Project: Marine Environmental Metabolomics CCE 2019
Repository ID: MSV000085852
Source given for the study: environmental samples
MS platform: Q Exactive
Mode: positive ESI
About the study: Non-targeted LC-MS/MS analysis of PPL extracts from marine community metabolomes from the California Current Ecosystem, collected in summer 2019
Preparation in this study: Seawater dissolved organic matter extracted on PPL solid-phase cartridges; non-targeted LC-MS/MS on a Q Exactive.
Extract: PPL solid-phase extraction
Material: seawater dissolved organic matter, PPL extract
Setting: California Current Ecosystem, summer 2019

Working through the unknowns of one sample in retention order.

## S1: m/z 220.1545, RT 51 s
82.066|8.55 = C5H8N+
83.050|18.80 = C5H7O+
84.045|10.28 = C4H6NO+
85.029|9.53 = C4H5O2+
86.061|7.87 = C4H8NO+
88.076|14.76 = C4H10NO+
96.081|5.82 = C6H10N+
97.065|13.09 = C6H9O+
98.060|11.91 = C5H8NO+
99.044|26.64 = C5H7O2+
100.076|16.08 = C5H10NO+
102.092|14.00 = C5H12NO+
110.060|24.84 = C6H8NO+
111.044|23.89 = C6H7O2+
113.060|10.86 = C6H9O2+
114.092|8.76 = C6H12NO+
124.076|13.39 = C7H10NO+
125.060|22.88 = C7H9O2+
126.055|6.98
126.091|14.33 = C7H12NO+
128.071|44.24
132.102|16.80 = C6H14NO2+
140.071|11.22 = C7H10NO2+
142.086|30.69 = C7H12NO2+
143.070|6.02 = C7H11O3+
146.118|12.14 = C7H16NO2+
152.071|14.22
160.097|17.10 = C7H14NO3+
166.086|7.14
170.081|28.49
176.082|10.06
184.097|23.32
188.127|6.19
202.107|30.66
202.143|14.31
220.154|100.00 = precursor
Call: Ion C10H22NO4+, likely [M+H]+ of C10H21NO4; structure open. Confidence 0.78.

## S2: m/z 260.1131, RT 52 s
84.045|14.64 = C4H6NO+
84.081|4.40 = C5H10N+
86.061|4.64 = C4H8NO+
88.076|100.00 = C4H10NO+
95.050|4.20 = C6H7O+
98.060|5.36 = C5H8NO+
102.055|4.07 = C4H8NO2+
109.065|4.10 = C7H9O+
110.060|6.60 = C6H8NO+
113.060|4.68 = C6H9O2+
116.071|4.84 = C5H10NO2+
125.023|7.73 = C6H5O3+
125.060|5.46 = C7H9O2+
130.086|6.61 = C6H12NO2+
136.076|7.45 = C8H10NO+
137.024|4.21 = C7H5O3+
139.075|8.37 = C8H11O2+
147.076|4.39
148.815|4.20
153.018|14.84
155.035|4.28 = C7H7O4+
165.055|6.32 = C9H9O3+
168.066|4.48 = C8H10NO3+
169.050|5.10 = C8H9O4+
180.066|4.40 = C9H10NO3+
182.081|7.13 = C9H12NO3+
200.091|4.42
201.114|75.60 = C10H17O4+
210.076|7.54 = C10H12NO4+
214.106|4.81
216.078|4.01
218.102|4.35
232.134|5.51
242.101|45.68
242.139|7.85
243.085|4.63
Call: Tentative composition C11H18NO6+. Confidence 0.75.

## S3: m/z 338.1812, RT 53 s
83.050|32.80 = C5H7O+
85.029|20.36 = C4H5O2+
86.061|20.85 = C4H8NO+
87.045|18.38 = C4H7O2+
88.076|61.81 = C4H10NO+
95.049|19.84 = C6H7O+
97.065|17.85 = C6H9O+
98.061|40.52 = C5H8NO+
101.060|54.01 = C5H9O2+
111.044|27.22 = C6H7O2+
112.076|88.76 = C6H10NO+
114.092|28.77 = C6H12NO+
118.087|81.04 = C5H12NO2+
124.076|20.05 = C7H10NO+
125.060|26.38 = C7H9O2+
129.055|70.57 = C6H9O3+
130.087|18.01 = C6H12NO2+
132.102|43.35 = C6H14NO2+
139.039|33.16 = C7H7O3+
142.087|35.32 = C7H12NO2+
151.075|21.94 = C9H11O2+
156.102|27.77 = C8H14NO2+
160.097|100.00 = C7H14NO3+
174.113|81.57 = C8H16NO3+
179.070|18.10 = C10H11O3+
195.066|19.38
239.092|20.26 = C12H15O5+
241.072|17.98
292.123|27.18
293.113|22.13
303.098|18.28
320.079|22.36
320.116|56.35
320.170|32.36
321.108|62.42
321.143|20.51
Call: Ion C14H28NO8+, likely [M+H]+ of C14H27NO8; structure open. Confidence 0.80.

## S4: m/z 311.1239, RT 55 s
97.065|2.59 = C6H9O+
98.061|2.45 = C5H8NO+
110.061|2.49 = C6H8NO+
111.045|3.41 = C6H7O2+
119.086|2.60 = C9H11+
121.065|2.75 = C8H9O+
124.076|3.09 = C7H10NO+
125.060|2.64 = C7H9O2+
133.101|3.02 = C10H13+
138.055|4.08 = C7H8NO2+
161.096|2.97 = C11H13O+
163.075|2.53 = C10H11O2+
166.087|2.68 = C9H12NO2+
173.096|2.93
175.075|2.51 = C11H11O2+
176.071|2.72 = C10H10NO2+
177.091|2.59 = C11H13O2+
191.107|2.92 = C12H15O2+
209.118|5.51 = C12H17O3+
237.112|3.96 = C13H17O4+
247.106|5.92
248.093|5.69 = C13H14NO4+
249.125|5.76 = C13H17N2O3+
251.104|3.83 = C12H15N2O4+
265.083|3.45 = C12H13N2O5+
265.119|11.03 = C13H17N2O4+
265.155|3.56
266.102|3.86 = C13H16NO5+
267.134|2.96 = C13H19N2O4+
275.103|6.98 = C14H15N2O4+
276.088|4.73 = C14H14NO5+
293.080|3.86
293.113|24.87 = C14H17N2O5+
293.148|5.07
294.095|10.75
311.125|100.00 = precursor
Call: Ion C14H19N2O6+, likely [M+H]+ of C14H18N2O6; structure open. Confidence 0.83.

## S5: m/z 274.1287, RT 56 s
82.066|8.79 = C5H8N+
83.050|8.23 = C5H7O+
83.909|8.47
84.081|7.67 = C5H10N+
88.076|100.00 = C4H10NO+
94.066|9.33 = C6H8N+
95.050|13.41 = C6H7O+
98.061|28.18 = C5H8NO+
102.092|72.21 = C5H12NO+
109.065|8.25 = C7H9O+
110.061|18.04 = C6H8NO+
121.849|8.44
123.044|12.87 = C7H7O2+
124.075|14.06 = C7H10NO+
125.024|14.10 = C6H5O3+
130.086|22.92 = C6H12NO2+
135.044|9.26 = C8H7O2+
136.075|9.37
151.040|10.36
154.087|7.85 = C8H12NO2+
168.873|8.56
169.049|15.23 = C8H9O4+
182.082|17.36 = C9H12NO3+
193.086|8.91 = C11H13O3+
200.071|9.44
206.082|20.37 = C11H12NO3+
224.092|14.91 = C11H14NO4+
230.094|10.57
239.091|10.60
256.117|68.96
Call: Ion C12H20NO6+, likely [M+H]+ of C12H19NO6; structure open. Confidence 0.82.

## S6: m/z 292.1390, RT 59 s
84.045|45.11 = C4H6NO+
87.045|75.41 = C4H7O2+
88.076|49.44 = C4H10NO+
95.050|59.14 = C6H7O+
99.044|39.92 = C5H7O2+
109.065|53.01 = C7H9O+
111.045|40.90 = C6H7O2+
113.060|37.74 = C6H9O2+
116.071|96.69 = C5H10NO2+
121.028|38.31 = C7H5O2+
125.060|60.53 = C7H9O2+
126.055|49.47 = C6H8NO2+
127.039|44.66 = C6H7O3+
130.087|91.20 = C6H12NO2+
136.076|34.91 = C8H10NO+
138.055|47.37 = C7H8NO2+
139.039|38.80 = C7H7O3+
139.076|36.97 = C8H11O2+
164.071|47.71 = C9H10NO2+
181.050|42.48 = C9H9O4+
192.139|36.45
200.091|43.80
204.102|41.09
218.138|43.72
230.119|60.79
230.156|39.81
232.098|54.17
242.104|56.77 = C11H16NO5+
246.114|100.00
246.150|41.05
247.108|43.65
260.114|83.61 = C11H18NO6+
264.122|38.46
274.128|98.42
275.104|70.75
275.139|38.87
Call: Tentative composition C12H22NO7+. Confidence 0.57.

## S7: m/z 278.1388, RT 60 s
83.050|1.02 = C5H7O+
84.081|1.08 = C5H10N+
95.050|1.24 = C6H7O+
99.044|1.67 = C5H7O2+
105.070|1.39 = C8H9+
109.065|1.30 = C7H9O+
110.061|1.31 = C6H8NO+
111.045|1.58 = C6H7O2+
122.060|1.08 = C7H8NO+
125.060|1.01 = C7H9O2+
126.055|1.36 = C6H8NO2+
142.086|1.32 = C7H12NO2+
146.081|0.98 = C6H12NO3+
148.076|0.95 = C9H10NO+
176.071|1.06 = C10H10NO2+
186.076|1.06 = C8H12NO4+
186.092|0.95 = C12H12NO+
192.101|0.93
193.014|1.05
206.118|1.34 = C12H16NO2+
211.072|0.96
216.102|1.15 = C13H14NO2+
216.139|1.65 = C14H18NO+
218.119|2.24 = C13H16NO2+
232.096|1.49
232.134|2.58 = C14H18NO2+
234.113|1.49 = C13H16NO3+
234.163|1.07
242.119|1.09 = C15H16NO2+
246.135|0.94
260.066|1.20
260.094|3.42
260.128|6.28
260.168|1.03
261.126|1.96
278.140|100.00 = precursor
Call: The ion is C15H20NO4+. Confidence 0.99.

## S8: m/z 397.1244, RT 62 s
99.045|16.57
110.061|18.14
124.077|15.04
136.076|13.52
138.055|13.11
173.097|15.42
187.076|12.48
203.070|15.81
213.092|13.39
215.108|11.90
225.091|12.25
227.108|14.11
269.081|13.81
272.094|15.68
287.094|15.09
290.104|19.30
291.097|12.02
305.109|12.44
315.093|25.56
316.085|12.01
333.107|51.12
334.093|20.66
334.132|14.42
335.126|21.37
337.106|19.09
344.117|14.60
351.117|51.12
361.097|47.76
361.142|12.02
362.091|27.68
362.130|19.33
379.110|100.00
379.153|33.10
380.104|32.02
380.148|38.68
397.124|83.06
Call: Fragments with one fitting formula: 138.055 C7H8NO2+, 136.076 C8H10NO+, 124.077 C7H10NO+, 110.061 C6H8NO+, 99.045 C5H7O2+. No formula scored well. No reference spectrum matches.

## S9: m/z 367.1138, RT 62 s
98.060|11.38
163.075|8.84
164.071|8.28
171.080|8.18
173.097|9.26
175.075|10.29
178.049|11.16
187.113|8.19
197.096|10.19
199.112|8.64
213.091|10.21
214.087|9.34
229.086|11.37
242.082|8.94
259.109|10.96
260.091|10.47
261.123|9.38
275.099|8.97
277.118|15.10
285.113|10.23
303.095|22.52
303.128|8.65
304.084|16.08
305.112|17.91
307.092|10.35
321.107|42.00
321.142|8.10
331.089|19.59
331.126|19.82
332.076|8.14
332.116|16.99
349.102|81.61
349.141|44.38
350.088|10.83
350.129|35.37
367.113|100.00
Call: Losses from the precursor: NH3 to 350.088. Fragments with one fitting formula: 98.060 C5H8NO+. No formula scored well. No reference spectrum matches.

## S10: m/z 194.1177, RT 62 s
82.934|3.31
95.049|1.40
99.045|1.79
107.049|4.25 = C7H7O+
114.076|1.29
118.955|3.09
119.963|1.41
124.075|2.21 = C7H10NO+
134.060|1.94 = C8H8NO+
135.044|46.95 = C8H7O2+
141.970|9.22
142.979|7.67
147.957|1.41
148.051|1.51
148.076|5.38 = C9H10NO+
148.112|1.70
149.059|2.11
150.091|2.36 = C9H12NO+
152.070|4.43 = C8H10NO2+
152.962|1.39
157.136|1.30
166.050|1.89
166.086|5.85 = C9H12NO2+
170.973|12.70
171.026|1.47
176.070|6.01
176.107|6.15 = C11H14NO+
176.144|1.43
194.117|100.00 = precursor
Call: Ion C11H16NO2+, likely [M+H]+ of C11H15NO2; structure open. A better scan would help confirm this. Confidence 0.77.

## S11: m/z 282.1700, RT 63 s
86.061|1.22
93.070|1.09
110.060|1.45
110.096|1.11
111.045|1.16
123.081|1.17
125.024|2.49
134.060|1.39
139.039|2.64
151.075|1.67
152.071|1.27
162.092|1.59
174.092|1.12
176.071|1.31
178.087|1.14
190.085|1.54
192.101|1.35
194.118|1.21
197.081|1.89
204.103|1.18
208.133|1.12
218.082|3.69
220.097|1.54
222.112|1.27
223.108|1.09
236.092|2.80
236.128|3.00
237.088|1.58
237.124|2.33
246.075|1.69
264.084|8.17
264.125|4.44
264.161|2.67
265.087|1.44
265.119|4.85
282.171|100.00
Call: Ion C15H24NO4+, likely [M+H]+ of C15H23NO4; structure open.

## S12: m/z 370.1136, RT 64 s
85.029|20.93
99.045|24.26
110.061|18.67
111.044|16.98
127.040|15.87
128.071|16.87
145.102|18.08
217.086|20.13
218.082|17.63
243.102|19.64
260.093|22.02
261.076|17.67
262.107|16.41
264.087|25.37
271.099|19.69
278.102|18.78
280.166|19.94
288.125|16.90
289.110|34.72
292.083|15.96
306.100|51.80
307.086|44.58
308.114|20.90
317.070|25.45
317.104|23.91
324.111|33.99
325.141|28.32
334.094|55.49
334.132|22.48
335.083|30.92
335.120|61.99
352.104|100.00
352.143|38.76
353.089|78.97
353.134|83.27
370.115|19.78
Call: Tentative composition C16H20NO9+.

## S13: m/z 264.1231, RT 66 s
83.050|2.62 = C5H7O+
85.029|1.94 = C4H5O2+
86.060|1.12 = C4H8NO+
98.061|1.80 = C5H8NO+
104.071|2.60 = C4H10NO2+
110.061|1.80 = C6H8NO+
111.044|3.38 = C6H7O2+
125.060|1.35 = C7H9O2+
128.071|2.60 = C6H10NO2+
140.071|2.12 = C7H10NO2+
160.112|1.18 = C11H14N+
169.050|1.31 = C8H9O4+
174.091|1.05 = C11H12NO+
176.107|1.12 = C11H14NO+
178.087|1.16 = C10H12NO2+
186.091|1.10 = C12H12NO+
190.087|1.31 = C11H12NO2+
190.123|1.19 = C12H16NO+
200.107|1.49 = C13H14NO+
202.123|1.76 = C13H16NO+
204.102|2.09 = C12H14NO2+
214.108|2.49 = C10H16NO4+
218.079|1.19
218.117|3.03 = C13H16NO2+
218.155|1.07
219.114|1.28
220.133|1.41 = C13H18NO2+
228.102|1.45 = C14H14NO2+
228.122|1.07
232.097|2.84 = C13H14NO3+
232.119|1.51
236.092|2.10 = C12H14NO4+
246.077|1.75
246.112|6.84
246.151|2.14
264.124|100.00 = precursor
Call: The ion is C14H18NO4+. Confidence 1.00.

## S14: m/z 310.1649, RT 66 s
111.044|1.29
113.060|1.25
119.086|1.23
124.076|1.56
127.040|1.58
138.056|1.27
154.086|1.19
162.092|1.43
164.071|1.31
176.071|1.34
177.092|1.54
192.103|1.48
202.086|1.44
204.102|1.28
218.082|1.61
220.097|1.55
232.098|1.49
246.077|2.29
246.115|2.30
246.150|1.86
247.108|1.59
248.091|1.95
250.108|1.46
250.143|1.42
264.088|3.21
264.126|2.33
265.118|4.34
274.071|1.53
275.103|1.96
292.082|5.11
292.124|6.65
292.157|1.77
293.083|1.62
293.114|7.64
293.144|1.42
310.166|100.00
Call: Tentative composition C16H24NO5+.

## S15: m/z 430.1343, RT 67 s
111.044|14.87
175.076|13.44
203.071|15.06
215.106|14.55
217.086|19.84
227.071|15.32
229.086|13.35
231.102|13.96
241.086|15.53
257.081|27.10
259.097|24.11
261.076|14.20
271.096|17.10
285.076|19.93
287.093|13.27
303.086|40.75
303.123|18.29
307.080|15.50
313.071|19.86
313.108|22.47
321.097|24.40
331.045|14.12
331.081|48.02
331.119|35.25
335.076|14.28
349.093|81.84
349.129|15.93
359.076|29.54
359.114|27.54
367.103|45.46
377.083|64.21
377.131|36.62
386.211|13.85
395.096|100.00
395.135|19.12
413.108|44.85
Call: Ion C18H24NO11+, likely [M+NH4]+ of C18H20O11; structure open.

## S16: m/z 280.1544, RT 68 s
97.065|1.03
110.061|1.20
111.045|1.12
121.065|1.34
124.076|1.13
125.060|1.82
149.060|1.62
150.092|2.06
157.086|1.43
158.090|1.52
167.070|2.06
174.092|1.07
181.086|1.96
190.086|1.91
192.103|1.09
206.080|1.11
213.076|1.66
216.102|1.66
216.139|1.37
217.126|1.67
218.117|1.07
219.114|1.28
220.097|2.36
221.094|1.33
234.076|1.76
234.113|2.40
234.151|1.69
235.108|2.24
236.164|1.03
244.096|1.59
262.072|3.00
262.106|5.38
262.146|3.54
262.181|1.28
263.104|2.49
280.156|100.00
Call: Tentative composition C15H22NO4+.
